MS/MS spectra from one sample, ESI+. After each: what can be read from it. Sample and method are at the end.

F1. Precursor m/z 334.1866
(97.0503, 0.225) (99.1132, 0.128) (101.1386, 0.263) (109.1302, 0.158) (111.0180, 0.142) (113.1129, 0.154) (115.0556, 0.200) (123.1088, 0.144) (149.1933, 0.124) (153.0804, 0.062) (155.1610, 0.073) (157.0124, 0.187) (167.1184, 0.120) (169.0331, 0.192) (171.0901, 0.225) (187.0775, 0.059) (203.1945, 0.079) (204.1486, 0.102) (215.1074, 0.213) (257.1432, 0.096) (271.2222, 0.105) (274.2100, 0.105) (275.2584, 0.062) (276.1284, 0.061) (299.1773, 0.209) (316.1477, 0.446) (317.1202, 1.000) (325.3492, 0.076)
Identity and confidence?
Low-mass fragments fit 167.1184 C9H15N2O+, 97.0503 C3H5N4+. RT 11.8 min.

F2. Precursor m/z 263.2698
(104.9925, 0.112) (109.1015, 0.020) (123.0806, 0.026) (132.1387, 1.000) [C7H18NO+] (137.0967, 0.024) (146.1545, 0.023) (175.1122, 0.023) (203.1077, 0.030) (205.0853, 0.023) (217.1225, 0.026) (217.1596, 0.023) (245.1176, 0.028) (245.1541, 0.057) (245.1905, 0.022) (245.2268, 0.025)
What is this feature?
Ion formula probably C14H35N2O2+. Confidence 0.74. RT 11.9 min.

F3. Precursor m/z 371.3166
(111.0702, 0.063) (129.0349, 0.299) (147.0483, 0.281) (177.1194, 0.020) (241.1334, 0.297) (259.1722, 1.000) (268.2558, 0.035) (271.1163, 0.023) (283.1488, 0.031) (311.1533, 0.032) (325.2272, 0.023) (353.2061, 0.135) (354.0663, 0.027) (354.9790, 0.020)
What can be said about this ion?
The ion is C22H43O4+. A better scan would help confirm this. Much of the strong signal is not assigned to this ion. RT 11.9 min.

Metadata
Acquired on: LTQ Velos ETD
Method: LC-MS/MS lipidomics, positive mode
Run type: pooled QC
Study: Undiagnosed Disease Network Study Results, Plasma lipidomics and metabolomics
